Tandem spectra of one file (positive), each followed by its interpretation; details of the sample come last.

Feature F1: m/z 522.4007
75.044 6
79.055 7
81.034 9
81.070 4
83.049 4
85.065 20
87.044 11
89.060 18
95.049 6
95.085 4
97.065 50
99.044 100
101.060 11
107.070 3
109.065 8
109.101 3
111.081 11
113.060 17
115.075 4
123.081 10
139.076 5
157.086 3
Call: Candidate ion formulas, none certain: C27H56NO8+, score 0.78. Top candidate: [M+NH4]+ of C27H52O8. Assuming C27H56NO8+: fragment formulas: 139.076 C8H11O2+, 113.060 C6H9O2+, 111.081 C7H11O+, 109.065 C7H9O+, 101.060 C5H9O2+, 99.044 C5H7O2+, 97.065 C6H9O+, 95.049 C6H7O+, 87.044 C4H7O2+, 85.065 C5H9O+, 83.049 C5H7O+, 81.034 C5H5O+, 79.055 C6H7+, 75.044 C3H7O2+. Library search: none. tR 6.8 min.

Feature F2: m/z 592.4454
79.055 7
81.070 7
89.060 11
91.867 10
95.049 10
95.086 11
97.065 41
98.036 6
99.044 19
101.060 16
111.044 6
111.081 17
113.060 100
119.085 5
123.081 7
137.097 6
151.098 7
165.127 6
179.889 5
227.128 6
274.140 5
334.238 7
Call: Low-mass fragments fit 165.127 C11H17O+, 137.097 C9H13O+, 113.060 C6H9O2+, 111.081 C7H11O+, 111.044 C6H7O2+, 101.060 C5H9O2+, 99.044 C5H7O2+, 97.065 C6H9O+, 95.086 C7H11+, 95.049 C6H7O+, 89.060 C4H9O2+, 81.070 C6H9+, 79.055 C6H7+. No confident formula. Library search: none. tR 6.6 min.

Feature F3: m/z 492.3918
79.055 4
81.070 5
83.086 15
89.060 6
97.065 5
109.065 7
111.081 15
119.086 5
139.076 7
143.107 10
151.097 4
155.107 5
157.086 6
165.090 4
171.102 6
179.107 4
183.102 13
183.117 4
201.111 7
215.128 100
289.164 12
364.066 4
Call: Low-mass fragments fit 171.102 C9H15O3+, 157.086 C8H13O3+, 143.107 C8H15O2+, 119.086 C9H11+, 111.081 C7H11O+, 97.065 C6H9O+, 89.060 C4H9O2+, 83.086 C6H11+, 81.070 C6H9+. No confident formula. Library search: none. tR 6.7 min.

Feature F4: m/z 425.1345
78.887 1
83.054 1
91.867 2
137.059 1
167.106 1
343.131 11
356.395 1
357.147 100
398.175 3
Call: Candidate ion formulas, none certain: C25H22NaO5+, score 0.16. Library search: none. tR 6.8 min.

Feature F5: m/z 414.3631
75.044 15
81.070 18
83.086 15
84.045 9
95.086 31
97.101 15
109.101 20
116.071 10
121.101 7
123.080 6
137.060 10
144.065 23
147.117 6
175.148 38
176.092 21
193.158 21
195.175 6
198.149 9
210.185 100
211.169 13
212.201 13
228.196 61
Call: Low-mass fragments fit 147.117 C11H15+, 144.065 C6H10NO3+, 116.071 C5H10NO2+, 109.101 C8H13+, 97.101 C7H13+, 95.086 C7H11+, 84.045 C4H6NO+, 83.086 C6H11+, 81.070 C6H9+, 75.044 C3H7O2+. No confident formula. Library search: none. tR 6.6 min.

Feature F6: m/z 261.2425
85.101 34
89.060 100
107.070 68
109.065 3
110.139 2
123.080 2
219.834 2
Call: Tentatively 2-(2-undecoxyethoxy)ethanol, CCCCCCCCCCCOCCOCCO or a related isomer (C15H32O3, [M+H]+). Likely class: Organooxygen compounds. tR 6.9 min.
Chance of each structure for C15H32O3 [M+H]+: 2-(2-undecoxyethoxy)ethanol, CCCCCCCCCCCOCCOCCO (43%); not listed (57%)
Annotated peaks: 85.101: C6H13+; 107.070: C4H11O3+

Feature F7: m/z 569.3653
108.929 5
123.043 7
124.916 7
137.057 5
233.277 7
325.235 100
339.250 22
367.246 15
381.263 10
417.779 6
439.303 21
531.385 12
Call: Candidate ion formulas, none certain: C29H54NaO9+, score 0.34. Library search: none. tR 6.8 min.

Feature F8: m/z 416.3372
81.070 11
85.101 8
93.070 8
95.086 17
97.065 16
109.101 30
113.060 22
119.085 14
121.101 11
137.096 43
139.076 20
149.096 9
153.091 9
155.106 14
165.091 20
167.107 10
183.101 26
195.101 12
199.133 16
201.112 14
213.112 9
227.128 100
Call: Best ion formula, uncertain: C23H46NO5+. tR 6.5 min.
Annotated peaks: 81.070: C6H9+; 85.101: C6H13+; 93.070: C7H9+; 95.086: C7H11+; 97.065: C6H9O+; 109.101: C8H13+; 113.060: C6H9O2+; 119.085: C9H11+; 137.096: C9H13O+; 139.076: C8H11O2+; 149.096: C10H13O+; 153.091: C9H13O2+; 155.106: C9H15O2+; 165.091: C10H13O2+; 167.107: C10H15O2+; 183.101: C10H15O3+; 199.133: C11H19O3+; 201.112: C10H17O4+; 213.112: C11H17O4+; 227.128: C12H19O4+

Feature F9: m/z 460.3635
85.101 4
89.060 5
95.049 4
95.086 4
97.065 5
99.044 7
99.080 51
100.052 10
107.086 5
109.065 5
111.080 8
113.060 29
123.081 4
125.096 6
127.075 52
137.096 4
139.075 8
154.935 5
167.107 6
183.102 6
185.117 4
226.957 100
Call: Best ion formula, uncertain: C25H50NO6+. This scan alone may not settle the call. tR 6.6 min.
Annotated peaks: 85.101: C6H13+; 95.049: C6H7O+; 95.086: C7H11+; 97.065: C6H9O+; 99.044: C5H7O2+; 99.080: C6H11O+; 107.086: C8H11+; 109.065: C7H9O+; 111.080: C7H11O+; 113.060: C6H9O2+; 125.096: C8H13O+; 127.075: C7H11O2+; 139.075: C8H11O2+; 167.107: C10H15O2+; 183.102: C10H15O3+; 185.117: C10H17O3+

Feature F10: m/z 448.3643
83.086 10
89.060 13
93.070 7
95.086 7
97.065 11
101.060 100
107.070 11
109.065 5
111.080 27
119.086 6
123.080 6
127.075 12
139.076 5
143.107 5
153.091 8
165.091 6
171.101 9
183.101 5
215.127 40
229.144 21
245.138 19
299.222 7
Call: Best ion formula, uncertain: C24H50NO6+. This scan alone may not settle the call. tR 6.6 min.
Annotated peaks: 83.086: C6H11+; 93.070: C7H9+; 95.086: C7H11+; 97.065: C6H9O+; 101.060: C5H9O2+; 107.070: C4H11O3+; 109.065: C7H9O+; 111.080: C7H11O+; 119.086: C9H11+; 127.075: C7H11O2+; 139.076: C8H11O2+; 143.107: C8H15O2+; 153.091: C9H13O2+; 165.091: C10H13O2+; 171.101: C9H15O3+; 183.101: C10H15O3+; 215.127: C11H19O4+; 229.144: C12H21O4+; 245.138: C12H21O5+

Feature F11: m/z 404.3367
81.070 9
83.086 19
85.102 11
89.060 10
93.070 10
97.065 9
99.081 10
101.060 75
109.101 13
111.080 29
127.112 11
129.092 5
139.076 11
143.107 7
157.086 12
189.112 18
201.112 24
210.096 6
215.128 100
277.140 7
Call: Candidate ion formulas, none certain: C22H46NO5+, score 0.84. Top candidate: [M+NH4]+ of C22H42O5. Assuming C22H46NO5+: assigned ions: 215.128 C11H19O4+, 201.112 C10H17O4+, 189.112 C9H17O4+, 157.086 C8H13O3+, 143.107 C8H15O2+, 139.076 C8H11O2+, 129.092 C7H13O2+, 127.112 C8H15O+, 111.080 C7H11O+, 109.101 C8H13+, 101.060 C5H9O2+, 99.081 C6H11O+, 97.065 C6H9O+, 93.070 C7H9+, 85.102 C6H13+, 83.086 C6H11+, 81.070 C6H9+. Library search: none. tR 6.7 min.

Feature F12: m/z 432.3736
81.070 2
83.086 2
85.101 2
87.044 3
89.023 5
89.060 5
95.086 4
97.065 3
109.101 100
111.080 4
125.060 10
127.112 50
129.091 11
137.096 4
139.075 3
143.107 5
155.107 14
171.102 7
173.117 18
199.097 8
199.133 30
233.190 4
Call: Low-mass fragments fit 171.102 C9H15O3+, 155.107 C9H15O2+, 129.091 C7H13O2+, 127.112 C8H15O+, 125.060 C7H9O2+, 109.101 C8H13+, 89.023 C3H5O3+. No confident formula. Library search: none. tR 6.7 min.

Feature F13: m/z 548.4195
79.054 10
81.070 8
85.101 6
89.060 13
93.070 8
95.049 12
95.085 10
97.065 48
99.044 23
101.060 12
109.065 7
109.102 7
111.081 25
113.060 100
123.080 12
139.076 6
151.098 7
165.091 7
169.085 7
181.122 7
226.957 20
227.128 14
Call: Low-mass fragments fit 151.098 C7H11N4+, 139.076 C8H11O2+, 113.060 C6H9O2+, 111.081 C7H11O+, 109.102 C8H13+, 109.065 C7H9O+, 101.060 C5H9O2+, 99.044 C5H7O2+, 97.065 C6H9O+, 95.085 C7H11+, 95.049 C6H7O+, 93.070 C7H9+, 89.060 C4H9O2+, 85.101 C6H13+, 81.070 C6H9+, 79.054 C6H7+. No confident formula. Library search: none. tR 6.6 min.

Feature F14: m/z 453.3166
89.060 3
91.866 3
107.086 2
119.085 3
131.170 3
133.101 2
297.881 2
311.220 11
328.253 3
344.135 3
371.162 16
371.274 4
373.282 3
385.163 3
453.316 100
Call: Low-mass fragments fit 133.101 C10H13+, 119.085 C9H11+, 107.086 C8H11+, 89.060 C4H9O2+. Often a marker: 89.060 (polyethylene glycol unit); isomers are possible. No confident formula. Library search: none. tR 6.7 min.

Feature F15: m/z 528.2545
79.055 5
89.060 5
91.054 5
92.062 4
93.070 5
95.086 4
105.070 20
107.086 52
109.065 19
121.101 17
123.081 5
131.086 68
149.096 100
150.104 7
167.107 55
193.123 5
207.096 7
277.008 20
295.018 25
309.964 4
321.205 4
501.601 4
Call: Low-mass fragments fit 149.096 C10H13O+, 131.086 C10H11+, 109.065 C7H9O+, 107.086 C8H11+, 105.070 C8H9+, 91.054 C7H7+, 79.055 C6H7+. No confident formula. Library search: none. tR 7.0 min.

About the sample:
Source given for the study: environmental samples
Instrument: Q Exactive
Run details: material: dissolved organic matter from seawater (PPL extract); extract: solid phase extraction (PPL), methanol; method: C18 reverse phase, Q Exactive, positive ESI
Title: Lab ETNP 2017 and 2018
Keywords: DOM, marine metabolomes
